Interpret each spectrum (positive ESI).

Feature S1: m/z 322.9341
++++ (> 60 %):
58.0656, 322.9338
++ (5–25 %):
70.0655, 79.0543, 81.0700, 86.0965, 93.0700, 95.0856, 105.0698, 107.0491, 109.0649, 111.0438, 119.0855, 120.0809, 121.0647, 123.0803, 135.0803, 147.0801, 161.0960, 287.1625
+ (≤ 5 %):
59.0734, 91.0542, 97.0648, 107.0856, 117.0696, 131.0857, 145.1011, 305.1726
Small ions: 109.0649 C7H9O+, 86.0965 C5H12N+, 58.0656 C3H8N+. Often a marker: 86.0965 (leucine or isoleucine immonium); isomers are possible. Candidate ion formulas, none certain: C10H10BrCl2N2O+, score 0.15. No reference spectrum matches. Observed at 3.0 min.

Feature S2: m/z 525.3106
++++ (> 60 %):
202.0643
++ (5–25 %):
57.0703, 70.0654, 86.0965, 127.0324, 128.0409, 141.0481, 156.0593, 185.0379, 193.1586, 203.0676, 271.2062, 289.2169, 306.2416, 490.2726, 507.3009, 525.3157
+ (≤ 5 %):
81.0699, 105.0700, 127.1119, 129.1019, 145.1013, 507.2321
Mass differences fit H2O + NH3 to 490.2726. Small ions: 86.0965 C5H12N+, 70.0654 C4H8N+, 57.0703 C4H9+. Candidate ion formulas, none certain: C26H45N4O5S+, score 0.14. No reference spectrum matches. Observed at 3.0 min.

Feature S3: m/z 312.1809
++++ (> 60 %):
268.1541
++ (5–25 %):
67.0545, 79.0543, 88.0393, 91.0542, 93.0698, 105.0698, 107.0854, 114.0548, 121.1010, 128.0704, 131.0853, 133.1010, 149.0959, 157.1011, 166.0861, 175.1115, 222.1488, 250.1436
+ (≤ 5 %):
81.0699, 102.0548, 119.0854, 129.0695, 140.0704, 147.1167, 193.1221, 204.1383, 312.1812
Ion formula probably C16H26NO5+. (p = 0.70). Observed at 3.1 min.

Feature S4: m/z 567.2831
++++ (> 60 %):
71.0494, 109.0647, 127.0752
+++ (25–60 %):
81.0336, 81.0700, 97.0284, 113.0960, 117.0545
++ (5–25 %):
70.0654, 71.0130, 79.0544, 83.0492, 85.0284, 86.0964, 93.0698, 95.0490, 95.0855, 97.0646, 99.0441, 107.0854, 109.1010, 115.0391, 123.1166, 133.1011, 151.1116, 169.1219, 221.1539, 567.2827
Small ions: 127.0752 C7H11O2+, 109.0647 C7H9O+, 71.0494 C4H7O+. No confident formula. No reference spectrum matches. Observed at 3.1 min.

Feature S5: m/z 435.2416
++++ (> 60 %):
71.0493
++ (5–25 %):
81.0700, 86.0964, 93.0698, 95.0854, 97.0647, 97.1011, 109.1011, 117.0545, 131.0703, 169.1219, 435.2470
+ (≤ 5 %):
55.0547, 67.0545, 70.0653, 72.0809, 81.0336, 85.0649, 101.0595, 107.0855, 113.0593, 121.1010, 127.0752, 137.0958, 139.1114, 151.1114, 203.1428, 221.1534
Small ions: 117.0545 C5H9O3+, 109.1011 C8H13+, 71.0493 C4H7O+. Candidate ion formulas, none certain: C22H35N4O3S+, score 0.13. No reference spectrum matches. Observed at 3.2 min.

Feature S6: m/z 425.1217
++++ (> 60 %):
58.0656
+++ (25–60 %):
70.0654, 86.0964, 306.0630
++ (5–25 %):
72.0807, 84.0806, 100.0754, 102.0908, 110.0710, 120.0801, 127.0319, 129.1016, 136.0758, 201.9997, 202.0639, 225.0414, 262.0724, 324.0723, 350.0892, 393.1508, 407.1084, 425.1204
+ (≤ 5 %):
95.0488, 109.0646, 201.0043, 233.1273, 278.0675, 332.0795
Mass differences fit C2H5NO2 to 350.0892. Small ions: 86.0964 C5H12N+, 70.0654 C4H8N+, 58.0656 C3H8N+. Often a marker: 86.0964 (leucine or isoleucine immonium), 70.0654 (proline immonium); isomers are possible. No confident formula. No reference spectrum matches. Observed at 3.2 min.

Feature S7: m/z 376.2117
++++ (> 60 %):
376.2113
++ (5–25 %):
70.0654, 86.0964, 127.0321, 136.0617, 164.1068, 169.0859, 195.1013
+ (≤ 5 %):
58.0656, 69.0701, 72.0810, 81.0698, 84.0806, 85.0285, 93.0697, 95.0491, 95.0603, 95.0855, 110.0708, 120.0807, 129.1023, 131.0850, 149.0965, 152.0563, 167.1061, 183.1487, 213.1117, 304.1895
Ion formula probably C21H30NO5+. The call may need more than this one scan. (p = 0.61). Observed at 3.2 min.
Chance of each structure for C21H29NO5 [M+H]+: CCC1C2C(CCCN3C(C4CCC(=O)O4)CCC23)OC12C=C(C)C(=O)O2 (0.15) | other (0.85)

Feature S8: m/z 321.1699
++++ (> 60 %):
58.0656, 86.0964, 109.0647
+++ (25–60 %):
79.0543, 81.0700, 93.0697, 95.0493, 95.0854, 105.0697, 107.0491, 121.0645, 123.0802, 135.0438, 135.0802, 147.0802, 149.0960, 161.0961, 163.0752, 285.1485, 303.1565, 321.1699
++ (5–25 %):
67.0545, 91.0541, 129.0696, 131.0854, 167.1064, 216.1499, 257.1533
Mass differences fit 2 H2O to 285.1485, CH2O2 + H2O to 257.1533. Small ions: 109.0647 C7H9O+, 86.0964 C5H12N+, 58.0656 C3H8N+. Often a marker: 86.0964 (leucine or isoleucine immonium); isomers are possible. No confident formula. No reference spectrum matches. Observed at 3.2 min.

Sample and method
Source given for the study: environmental samples
Mass spectrometer: Q Exactive
Method: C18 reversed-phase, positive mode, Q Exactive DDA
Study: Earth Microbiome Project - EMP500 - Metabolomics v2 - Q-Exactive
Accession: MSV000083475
